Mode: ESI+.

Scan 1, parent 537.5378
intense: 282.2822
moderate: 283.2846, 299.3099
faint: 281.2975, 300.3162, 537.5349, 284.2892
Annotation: Ion formula C34H69N2O2+; adduct and structure open. A better scan would help confirm this. Some main peaks are unassigned, so the spectrum may be mixed. It comes off at 7.0 min.

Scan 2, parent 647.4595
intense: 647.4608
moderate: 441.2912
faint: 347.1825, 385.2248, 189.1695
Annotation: Tentatively Irgafos 168, CC(C)(C)c1ccc(OP(Oc2ccc(C(C)(C)C)cc2C(C)(C)C)Oc2ccc(C(C)(C)C)cc2C(C)(C)C)c(C(C)(C)C)c1 or a related isomer (C42H63O3P, [M+H]+). Class: Benzene and substituted derivatives. (p = 0.60). It comes off at 7.1 min.
Annotated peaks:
- m/z 647.4608 C42H64O3P+ precursor
- m/z 347.1825 C27H23+
Possible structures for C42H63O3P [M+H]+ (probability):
- Irgafos 168, CC(C)(C)c1ccc(OP(Oc2ccc(C(C)(C)C)cc2C(C)(C)C)Oc2ccc(C(C)(C)C)cc2C(C)(C)C)c(C(C)(C)C)c1 (0.39)
- tris(3,5-ditert-butylphenyl) phosphite, CC(C)(C)c1cc(OP(Oc2cc(C(C)(C)C)cc(C(C)(C)C)c2)Oc2cc(C(C)(C)C)cc(C(C)(C)C)c2)cc(C(C)(C)C)c1 (0.06)
- tris(2,6-ditert-butylphenyl) phosphite, CC(C)(C)c1cccc(C(C)(C)C)c1OP(Oc1c(C(C)(C)C)cccc1C(C)(C)C)Oc1c(C(C)(C)C)cccc1C(C)(C)C (0.04)
- not listed (0.51)

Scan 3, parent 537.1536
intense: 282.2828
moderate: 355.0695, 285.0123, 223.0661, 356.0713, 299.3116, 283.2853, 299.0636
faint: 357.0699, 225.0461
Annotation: Reads as siloxane background ion. A better scan would help confirm this. (p = 0.90). It comes off at 7.3 min.

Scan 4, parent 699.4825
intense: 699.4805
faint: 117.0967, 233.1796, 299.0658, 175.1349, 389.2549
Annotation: Reads as siloxane background ion. A better scan would help confirm this. (p = 0.91). It comes off at 7.4 min.

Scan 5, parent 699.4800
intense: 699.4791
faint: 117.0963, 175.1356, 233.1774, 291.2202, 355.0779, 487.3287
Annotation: Reads as siloxane background ion. A better scan would help confirm this. (p = 0.89). It comes off at 7.4 min.

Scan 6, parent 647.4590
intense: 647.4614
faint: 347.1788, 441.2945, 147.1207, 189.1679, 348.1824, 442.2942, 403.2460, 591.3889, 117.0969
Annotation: Ion C42H64O3P+, likely [M+H]+ of C42H63O3P; structure open. A better scan would help confirm this. (p = 0.79). It comes off at 7.4 min.
Possible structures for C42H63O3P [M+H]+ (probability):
- Irgafos 168, CC(C)(C)c1ccc(OP(Oc2ccc(C(C)(C)C)cc2C(C)(C)C)Oc2ccc(C(C)(C)C)cc2C(C)(C)C)c(C(C)(C)C)c1 (0.30)
- tris(2,6-ditert-butylphenyl) phosphite, CC(C)(C)c1cccc(C(C)(C)C)c1OP(Oc1c(C(C)(C)C)cccc1C(C)(C)C)Oc1c(C(C)(C)C)cccc1C(C)(C)C (0.06)
- CC(C)C(c1ccccc1)(C(C)(C)C)P(=O)(Oc1ccc(C(C)(C)C)cc1C(C)(C)C)Oc1ccc(C(C)(C)C)cc1C(C)(C)C (0.03)
- not listed (0.61)

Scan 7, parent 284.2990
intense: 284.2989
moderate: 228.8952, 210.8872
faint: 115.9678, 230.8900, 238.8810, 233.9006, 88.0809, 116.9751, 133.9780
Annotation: Reads as inorganic or metal-containing ion. (p = 0.80). It comes off at 7.5 min.

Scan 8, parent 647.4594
intense: 647.4597
moderate: 441.2929
faint: 347.1796, 291.1179, 442.2961, 147.1220, 403.2426, 189.1675, 348.1820, 591.3989
Annotation: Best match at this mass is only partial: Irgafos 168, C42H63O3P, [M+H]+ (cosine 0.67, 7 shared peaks). No formula scored well. It comes off at 7.7 min.

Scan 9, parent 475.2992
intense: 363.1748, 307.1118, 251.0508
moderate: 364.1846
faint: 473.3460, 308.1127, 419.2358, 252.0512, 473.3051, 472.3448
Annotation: Ion C28H44O4P+, likely [M+H]+ of C28H43O4P; structure open. (p = 0.88). It comes off at 7.7 min.
Annotated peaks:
- m/z 419.2358 C24H36O4P+ loss of C4H8
- m/z 363.1748 C20H28O4P+
- m/z 307.1118 C16H20O4P+
Possible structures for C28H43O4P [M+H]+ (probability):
- bis(2,4-ditert-butylphenyl) hydrogen phosphate, CC(C)(C)c1ccc(OP(=O)(O)Oc2ccc(C(C)(C)C)cc2C(C)(C)C)c(C(C)(C)C)c1 (0.30)
- bis(2,6-ditert-butylphenyl) hydrogen phosphate, CC(C)(C)c1cccc(C(C)(C)C)c1OP(=O)(O)Oc1c(C(C)(C)C)cccc1C(C)(C)C (0.07)
- CC(C)(C)CC(C)(C)c1ccc(OP(=O)(O)Oc2ccc(C(C)(C)CC(C)(C)C)cc2)cc1 (0.04)
- bis(3,5-ditert-butylphenyl) hydrogen phosphate, CC(C)(C)c1cc(OP(=O)(O)Oc2cc(C(C)(C)C)cc(C(C)(C)C)c2)cc(C(C)(C)C)c1 (0.03)
- not listed (0.56)

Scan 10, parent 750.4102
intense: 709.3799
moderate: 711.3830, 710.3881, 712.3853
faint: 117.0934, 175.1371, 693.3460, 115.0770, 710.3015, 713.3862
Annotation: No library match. Tentative formulas, best first: C39H60NO13+ (81% of fragment height). It comes off at 7.9 min.

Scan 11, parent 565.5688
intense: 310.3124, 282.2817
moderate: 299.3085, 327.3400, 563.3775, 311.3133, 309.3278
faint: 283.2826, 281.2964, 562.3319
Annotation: Likely N-[2-(hexadecanoylamino)ethyl]octadecanamide, CCCCCCCCCCCCCCCCCC(=O)NCCNC(=O)CCCCCCCCCCCCCCC or a close isomer (C36H72N2O2, [M+H]+). (p = 0.73). It comes off at 8.3 min.
Annotated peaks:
- m/z 327.3400 C20H43N2O+
- m/z 310.3124 C20H40NO+
- m/z 309.3278 C20H41N2+
- m/z 282.2817 C18H36NO+
- m/z 281.2964 C18H37N2+
Possible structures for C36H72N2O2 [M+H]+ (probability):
- N-[2-(hexadecanoylamino)ethyl]octadecanamide, CCCCCCCCCCCCCCCCCC(=O)NCCNC(=O)CCCCCCCCCCCCCCC (0.73)
- not listed (0.27)

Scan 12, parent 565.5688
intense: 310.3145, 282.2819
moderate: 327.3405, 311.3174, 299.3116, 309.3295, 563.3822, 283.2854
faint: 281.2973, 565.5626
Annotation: Ion formula probably C36H73N2O2+. A better scan would help confirm this. It comes off at 8.4 min.

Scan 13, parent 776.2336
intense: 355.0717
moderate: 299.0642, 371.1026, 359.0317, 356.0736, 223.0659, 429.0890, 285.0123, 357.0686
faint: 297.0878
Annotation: Reads as siloxane background ion. (p = 0.95). It comes off at 8.5 min.

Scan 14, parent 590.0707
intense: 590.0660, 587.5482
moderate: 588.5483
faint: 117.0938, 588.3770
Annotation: Reads as inorganic or metal-containing ion. (p = 0.80). It comes off at 8.5 min.

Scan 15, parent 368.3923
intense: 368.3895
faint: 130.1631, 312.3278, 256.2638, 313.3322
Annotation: Ion C24H50NO+, likely [M+H]+ of C24H49NO; structure open. (p = 0.99). It comes off at 8.8 min.
Annotated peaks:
- m/z 368.3895 C24H50NO+ precursor
- m/z 312.3278 C20H42NO+ loss of C4H8
- m/z 256.2638 C16H34NO+
Possible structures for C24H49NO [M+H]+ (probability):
- N,N-dibutylhexadecanamide, CCCCCCCCCCCCCCCC(=O)N(CCCC)CCCC (0.29)
- CCCCCCCCCCCCCCCC(=O)N(CC(C)C)CC(C)C (in silico) (0.10)
- not listed (0.61)

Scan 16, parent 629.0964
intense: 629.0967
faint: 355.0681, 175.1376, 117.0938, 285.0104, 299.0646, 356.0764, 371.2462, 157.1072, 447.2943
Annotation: Reads as siloxane background ion. A better scan would help confirm this. (p = 0.92). It comes off at 9.1 min.

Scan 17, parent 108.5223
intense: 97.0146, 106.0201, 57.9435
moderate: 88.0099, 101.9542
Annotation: Reads as inorganic or metal-containing ion. A better scan would help confirm this. (p = 0.78). It comes off at 9.7 min.

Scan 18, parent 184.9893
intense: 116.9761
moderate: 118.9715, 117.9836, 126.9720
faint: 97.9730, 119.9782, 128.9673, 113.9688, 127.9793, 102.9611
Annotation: Reads as inorganic or metal-containing ion. (p = 0.80). It comes off at 9.7 min.

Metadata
Species: Staphylococcus aureus
Mass spectrometer: maXis
Preparation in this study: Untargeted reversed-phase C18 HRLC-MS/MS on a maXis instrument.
Medium: CA-MHB
Method: RP-C18 untargeted HRLC-MS/MS, maXis
Project: UCSD U01 iARM Set01 COM01 CA-MHB Metabolomics Untargeted RP-C18
Tags: UCSD U01
